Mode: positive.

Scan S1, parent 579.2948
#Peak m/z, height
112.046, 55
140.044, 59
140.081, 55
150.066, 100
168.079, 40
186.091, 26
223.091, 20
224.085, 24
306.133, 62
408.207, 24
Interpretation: Low-mass fragments fit 140.044 C5H6N3O2+. tR 3.0 min.

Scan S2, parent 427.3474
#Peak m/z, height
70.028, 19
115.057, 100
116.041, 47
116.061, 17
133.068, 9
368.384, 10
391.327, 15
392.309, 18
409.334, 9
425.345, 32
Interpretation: Precursor loses H2O + NH3 to 392.309. Low-mass fragments fit 70.028 C3H4NO+. tR 4.7 min.

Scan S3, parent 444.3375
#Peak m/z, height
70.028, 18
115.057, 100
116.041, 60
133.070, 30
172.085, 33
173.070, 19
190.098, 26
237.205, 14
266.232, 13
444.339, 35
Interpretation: Low-mass fragments fit 70.028 C3H4NO+. tR 4.1 min.

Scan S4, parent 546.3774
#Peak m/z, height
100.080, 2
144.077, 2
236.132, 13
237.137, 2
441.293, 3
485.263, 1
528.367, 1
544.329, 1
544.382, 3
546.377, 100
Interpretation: Tentative formulas, best first: C31H52N3O3S+ 0.11. tR 5.2 min.

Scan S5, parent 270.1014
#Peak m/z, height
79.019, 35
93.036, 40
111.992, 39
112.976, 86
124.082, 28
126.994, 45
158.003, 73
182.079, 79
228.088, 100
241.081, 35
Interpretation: Precursor loses C2H2O to 228.088. Low-mass fragments fit 79.019 C5H3O+. tR 2.9 min.

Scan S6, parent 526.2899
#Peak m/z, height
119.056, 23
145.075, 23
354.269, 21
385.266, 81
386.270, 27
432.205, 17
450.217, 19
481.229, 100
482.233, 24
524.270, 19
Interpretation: Precursor loses C2H7N to 481.229, C2H8NO4P to 385.266. tR 4.8 min.

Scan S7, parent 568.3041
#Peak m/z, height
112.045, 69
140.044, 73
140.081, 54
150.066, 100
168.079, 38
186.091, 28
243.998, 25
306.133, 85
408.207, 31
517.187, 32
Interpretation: Low-mass fragments fit 140.044 C5H6N3O2+. tR 3.0 min.

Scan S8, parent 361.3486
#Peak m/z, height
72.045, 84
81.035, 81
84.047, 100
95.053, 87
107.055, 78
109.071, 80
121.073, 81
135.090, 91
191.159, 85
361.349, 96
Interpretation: Low-mass fragments fit 72.045 C3H6NO+. tR 3.6 min.

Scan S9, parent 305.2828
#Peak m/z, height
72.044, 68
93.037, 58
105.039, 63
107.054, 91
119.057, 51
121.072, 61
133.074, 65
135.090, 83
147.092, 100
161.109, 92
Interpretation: Low-mass fragments fit 72.044 C3H6NO+. tR 3.7 min.

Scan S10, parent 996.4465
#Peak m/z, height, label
134.069, 15, 
188.108, 9, 
215.100, 11, C4H15N4O6+
243.097, 27, 
382.191, 12, 
404.190, 100, 
405.194, 25, 
487.231, 8, 
916.488, 20, C48H66N7O11+
917.487, 9, 
Interpretation: Best ion formula, uncertain: C48H66N7O14S+. This ion alone may not settle the call. Confidence 0.62. tR 3.5 min.

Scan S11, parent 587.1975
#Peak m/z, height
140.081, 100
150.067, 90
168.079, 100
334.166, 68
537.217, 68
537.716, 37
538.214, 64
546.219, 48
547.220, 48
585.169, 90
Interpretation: Tentative formulas, best first: C28H38Cl2KN4O3+ 0.27. tR 3.5 min.

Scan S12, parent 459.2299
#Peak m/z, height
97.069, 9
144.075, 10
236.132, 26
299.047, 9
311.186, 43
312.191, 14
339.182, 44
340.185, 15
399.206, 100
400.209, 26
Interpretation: Precursor loses C2H4O2 to 399.206. Low-mass fragments fit 144.075 C5H10N3O2+. tR 5.2 min.

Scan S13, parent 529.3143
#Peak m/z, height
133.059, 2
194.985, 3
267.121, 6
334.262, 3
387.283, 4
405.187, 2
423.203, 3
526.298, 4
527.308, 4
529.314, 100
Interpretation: No annotation. tR 5.1 min.

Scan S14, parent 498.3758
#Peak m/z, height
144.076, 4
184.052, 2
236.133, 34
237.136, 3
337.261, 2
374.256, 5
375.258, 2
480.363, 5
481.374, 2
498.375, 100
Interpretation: Precursor loses H2O to 480.363. Low-mass fragments fit 144.076 C5H10N3O2+. tR 5.2 min.

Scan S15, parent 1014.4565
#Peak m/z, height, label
134.070, 10, 
215.100, 10, C4H15N4O6+
243.097, 29, 
382.190, 16, 
404.190, 100, 
405.193, 27, 
487.231, 12, 
916.488, 52, C48H66N7O11+
917.491, 29, 
918.493, 8, 
Interpretation: Ion C48H68N7O15S+, likely [M+H]+ of C48H67N7O15S; structure open. Confidence 0.71. tR 3.4 min.

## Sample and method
Organism: Rivulariaceae (cyanobacteria)
Mass spectrometer: maXis
Study design: Extracts and solid-phase extraction (SPE) fractions of cyanobacteria (Rivulariaceae) were analysed by LC-MS/MS for molecular networking. The runs include crude extracts, SPE fractions, methanol blanks and QC samples; no treatment comparison is designed.
Method: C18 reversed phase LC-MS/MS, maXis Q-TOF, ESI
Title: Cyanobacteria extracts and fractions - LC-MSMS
Keywords: Rivulariaceae, Cyanobacteria
Repository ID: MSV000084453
